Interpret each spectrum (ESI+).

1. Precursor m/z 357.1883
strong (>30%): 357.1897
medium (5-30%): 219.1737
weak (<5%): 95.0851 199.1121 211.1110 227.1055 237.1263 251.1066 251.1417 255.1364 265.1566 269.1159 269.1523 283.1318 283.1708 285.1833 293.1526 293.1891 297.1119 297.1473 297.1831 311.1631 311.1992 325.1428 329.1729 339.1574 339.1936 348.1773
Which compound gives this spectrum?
Reads as metal adduct ion. Confidence 0.57. Elutes at 6.7 min.

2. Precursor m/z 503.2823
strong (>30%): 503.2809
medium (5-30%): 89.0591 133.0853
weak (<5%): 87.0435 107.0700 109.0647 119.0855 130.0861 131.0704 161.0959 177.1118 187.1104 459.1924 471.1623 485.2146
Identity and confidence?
Ion C23H44NaO10+, likely [M+Na]+ of C23H44O10; structure open. This ion alone may not settle the call. Confidence 0.74. Elutes at 6.8 min.
Assigned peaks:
- m/z 87.0435 C4H7O2+
- m/z 89.0591 C4H9O2+
- m/z 107.0700 C4H11O3+
- m/z 109.0647 C7H9O+
- m/z 119.0855 C9H11+
- m/z 131.0704 C6H11O3+
- m/z 161.0959 C11H13O+
- m/z 177.1118 C8H17O4+
- m/z 187.1104 C13H15O+
- m/z 503.2809 C23H44NaO10+ precursor

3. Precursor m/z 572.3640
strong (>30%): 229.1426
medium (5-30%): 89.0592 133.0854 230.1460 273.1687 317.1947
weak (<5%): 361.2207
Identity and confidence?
[M+NH4]+ of C26H50O12; best candidate, uncertain: O=C(CCCCCCCCC(=O)OCCOCCOCCOCCO)OCCOCCOCCOCCO. Confidence 0.67. Elutes at 6.4 min.
Assigned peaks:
- m/z 89.0592 C4H9O2+
- m/z 229.1426 C12H21O4+
- m/z 273.1687 C14H25O5+
Possible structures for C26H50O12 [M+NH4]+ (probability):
- O=C(CCCCCCCCC(=O)OCCOCCOCCOCCO)OCCOCCOCCOCCO, p=67%
- not listed, p=33%

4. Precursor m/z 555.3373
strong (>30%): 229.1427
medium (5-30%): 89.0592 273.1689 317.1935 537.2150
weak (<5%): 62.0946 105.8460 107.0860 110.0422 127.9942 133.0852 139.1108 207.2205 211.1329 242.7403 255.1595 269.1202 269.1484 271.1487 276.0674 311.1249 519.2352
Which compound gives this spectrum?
Tentatively O=C(CCCCCCCCC(=O)OCCOCCOCCOCCO)OCCOCCOCCOCCO or a related isomer (C26H50O12, [M+H]+). Confidence 0.52. Elutes at 6.4 min.
Assigned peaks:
- m/z 89.0592 C4H9O2+
- m/z 211.1329 C12H19O3+
- m/z 229.1427 C12H21O4+
- m/z 273.1689 C14H25O5+
Possible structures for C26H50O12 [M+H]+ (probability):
- O=C(CCCCCCCCC(=O)OCCOCCOCCOCCO)OCCOCCOCCOCCO, p=41%
- O=C(O)CCCCCCCCC(=O)OCCOCCOCCOCCOCCOCCOCCOCCO (in silico), p=8%
- not listed, p=51%

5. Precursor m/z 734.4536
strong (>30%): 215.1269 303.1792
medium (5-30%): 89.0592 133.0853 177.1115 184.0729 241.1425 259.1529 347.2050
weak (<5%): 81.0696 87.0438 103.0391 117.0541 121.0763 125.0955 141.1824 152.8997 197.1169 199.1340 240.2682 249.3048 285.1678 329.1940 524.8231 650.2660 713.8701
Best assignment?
Ion C33H68NO16+, likely [M+NH4]+ of C33H64O16; structure open. Confidence 0.86. Elutes at 6.3 min.
Assigned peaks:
- m/z 89.0592 C4H9O2+
- m/z 117.0541 C5H9O3+
- m/z 177.1115 C8H17O4+
- m/z 215.1269 C11H19O4+
- m/z 241.1425 C13H21O4+
- m/z 259.1529 C13H23O5+
- m/z 303.1792 C15H27O6+
- m/z 347.2050 C17H31O7+

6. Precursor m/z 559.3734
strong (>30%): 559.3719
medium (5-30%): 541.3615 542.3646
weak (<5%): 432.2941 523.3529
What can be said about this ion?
Tentative composition C32H51N2O6+. Confidence 0.57. Elutes at 6.8 min.
Assigned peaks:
- m/z 541.3615 C32H49N2O5+ loss of H2O
- m/z 559.3719 C32H51N2O6+ precursor
Possible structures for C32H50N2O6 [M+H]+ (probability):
- CC1CC(C)CC(C)C(O)C(C#N)=CC=CCC(C2CCCC2C(=O)N2CCOCC2)OC(=O)CC(O)C(C)C1, p=12%
- CC1(C)CC(C(CC(=O)O)NC(=O)CON=C2C=C3CCC4C(CCC5(C)C4CCC5(C)O)C3(C)CC2)CCO1, p=4%
- not listed, p=84%

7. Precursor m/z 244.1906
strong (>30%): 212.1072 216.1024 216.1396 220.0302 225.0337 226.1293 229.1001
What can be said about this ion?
Tentative composition C13H26NO3+. A better scan would help confirm this. Elutes at 6.4 min.

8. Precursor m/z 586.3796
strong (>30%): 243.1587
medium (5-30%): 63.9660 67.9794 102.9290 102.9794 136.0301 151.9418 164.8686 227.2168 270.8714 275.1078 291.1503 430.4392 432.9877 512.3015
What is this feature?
Ion C27H56NO12+, likely [M+NH4]+ of C27H52O12; structure open. A better scan would help confirm this. Confidence 0.89. Elutes at 7.0 min.
Assigned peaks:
- m/z 243.1587 C13H23O4+
Possible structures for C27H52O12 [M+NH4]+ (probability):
- O=C(CCCCCCCCCC(=O)OCCOCCOCCOCCO)OCCOCCOCCOCCO (in silico), p=13%
- not listed, p=87%

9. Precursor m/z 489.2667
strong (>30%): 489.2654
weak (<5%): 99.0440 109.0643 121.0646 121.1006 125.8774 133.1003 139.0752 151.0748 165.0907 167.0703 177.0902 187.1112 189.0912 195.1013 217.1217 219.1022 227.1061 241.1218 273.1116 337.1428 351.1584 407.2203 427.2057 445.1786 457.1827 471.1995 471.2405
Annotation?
Ion C22H42NaO10+, likely [M+Na]+ of C22H42O10; structure open. This ion alone may not settle the call. Confidence 0.83. Elutes at 6.3 min.
Assigned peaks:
- m/z 99.0440 C5H7O2+
- m/z 109.0643 C7H9O+
- m/z 121.0646 C8H9O+
- m/z 121.1006 C9H13+
- m/z 139.0752 C8H11O2+
- m/z 151.0748 C9H11O2+
- m/z 165.0907 C10H13O2+
- m/z 167.0703 C9H11O3+
- m/z 177.0902 C11H13O2+
- m/z 187.1112 C13H15O+
- m/z 189.0912 C12H13O2+
- m/z 195.1013 C11H15O3+
- m/z 217.1217 C14H17O2+
- m/z 227.1061 C15H15O2+
- m/z 241.1218 C16H17O2+
- m/z 489.2654 C22H42NaO10+ precursor

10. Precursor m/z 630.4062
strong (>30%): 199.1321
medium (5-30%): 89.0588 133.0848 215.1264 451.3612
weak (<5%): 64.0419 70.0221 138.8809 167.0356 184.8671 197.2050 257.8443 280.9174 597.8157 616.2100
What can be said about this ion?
Ion C29H60NO13+, likely [M+NH4]+ of C29H56O13; structure open. Confidence 0.83. Elutes at 6.6 min.
Assigned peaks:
- m/z 89.0588 C4H9O2+
- m/z 199.1321 C11H19O3+
- m/z 215.1264 C11H19O4+
- m/z 451.3612 C24H51O7+ loss of C5H9NO6

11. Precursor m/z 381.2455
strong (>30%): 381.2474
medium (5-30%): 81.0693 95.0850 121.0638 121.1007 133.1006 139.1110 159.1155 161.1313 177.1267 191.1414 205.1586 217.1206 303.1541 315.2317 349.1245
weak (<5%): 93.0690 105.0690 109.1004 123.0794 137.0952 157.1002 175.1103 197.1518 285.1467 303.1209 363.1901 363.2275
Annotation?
Fragments with one fitting formula: 157.1002 C12H13+, 139.1110 C9H15O+, 137.0952 C9H13O+, 121.1007 C9H13+, 121.0638 C8H9O+, 109.1004 C8H13+, 105.0690 C8H9+, 95.0850 C7H11+, 93.0690 C7H9+, 81.0693 C6H9+. Formula candidates: C22H37O3S+ 0.26. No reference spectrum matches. Elutes at 6.9 min.

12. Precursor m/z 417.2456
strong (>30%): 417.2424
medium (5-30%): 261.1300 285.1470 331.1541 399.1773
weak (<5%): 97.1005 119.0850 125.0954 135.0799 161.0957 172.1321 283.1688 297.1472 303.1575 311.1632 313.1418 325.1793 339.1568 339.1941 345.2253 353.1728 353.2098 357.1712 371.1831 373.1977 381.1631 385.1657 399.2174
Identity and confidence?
Ion C19H38NaO8+, likely [M+Na]+ of C19H38O8; structure open. Confidence 0.82. Elutes at 6.9 min.
Assigned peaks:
- m/z 97.1005 C7H13+
- m/z 119.0850 C9H11+
- m/z 125.0954 C8H13O+
- m/z 135.0799 C9H11O+
- m/z 161.0957 C11H13O+
- m/z 261.1300 C10H22NaO6+ loss of C9H16O2
- m/z 345.2253 C18H33O6+ loss of CH5NaO2
- m/z 417.2424 C19H38NaO8+ precursor
Possible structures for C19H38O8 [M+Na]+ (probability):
- CCCCCCOCCOCCOCCOCCOCCOCCC(=O)O, p=15%
- O=C(O)CCCCCCCCOCCOCCOCCOCCOCCO (in silico), p=3%
- not listed, p=82%

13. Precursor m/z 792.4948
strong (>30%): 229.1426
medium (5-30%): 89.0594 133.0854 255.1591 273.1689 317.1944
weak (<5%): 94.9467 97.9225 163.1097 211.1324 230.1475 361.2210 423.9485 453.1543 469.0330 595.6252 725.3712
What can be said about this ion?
Ion C36H74NO17+, likely [M+NH4]+ of C36H70O17; structure open. Confidence 0.79. Elutes at 6.7 min.
Assigned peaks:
- m/z 89.0594 C4H9O2+
- m/z 229.1426 C12H21O4+
- m/z 273.1689 C14H25O5+
- m/z 317.1944 C16H29O6+

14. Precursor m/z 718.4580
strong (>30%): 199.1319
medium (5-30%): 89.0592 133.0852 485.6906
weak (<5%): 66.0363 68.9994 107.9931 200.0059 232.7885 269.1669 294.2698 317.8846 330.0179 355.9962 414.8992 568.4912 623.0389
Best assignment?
Fragments with one fitting formula: 89.0592 C4H9O2+. Formula: undetermined. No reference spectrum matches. Elutes at 6.7 min.

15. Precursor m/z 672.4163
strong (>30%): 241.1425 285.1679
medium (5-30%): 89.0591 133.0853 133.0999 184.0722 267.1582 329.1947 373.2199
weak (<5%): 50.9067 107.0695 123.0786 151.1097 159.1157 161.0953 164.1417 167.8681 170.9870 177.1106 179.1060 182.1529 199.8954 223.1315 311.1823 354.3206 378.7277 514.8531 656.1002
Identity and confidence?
Tentative composition C31H62NO14+. Confidence 0.75. Elutes at 6.9 min.
Assigned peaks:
- m/z 89.0591 C4H9O2+
- m/z 159.1157 C12H15+
- m/z 223.1315 C13H19O3+
- m/z 241.1425 C13H21O4+
- m/z 267.1582 C15H23O4+
- m/z 285.1679 C15H25O5+
- m/z 329.1947 C17H29O6+

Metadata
Source given for the study: environmental samples
MS platform: LTQ Orbitrap Elite
Preparation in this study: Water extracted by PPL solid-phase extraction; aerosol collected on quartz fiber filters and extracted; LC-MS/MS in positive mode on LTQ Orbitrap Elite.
Sample: site: Imperial Beach; latitude and longitude as deposited: 32.58 N, 117.14 W; extract: PPL solid-phase extraction; setting: pier ocean water; material: seawater or river water; method: LC-MS/MS positive mode, LTQ Orbitrap Elite
Project: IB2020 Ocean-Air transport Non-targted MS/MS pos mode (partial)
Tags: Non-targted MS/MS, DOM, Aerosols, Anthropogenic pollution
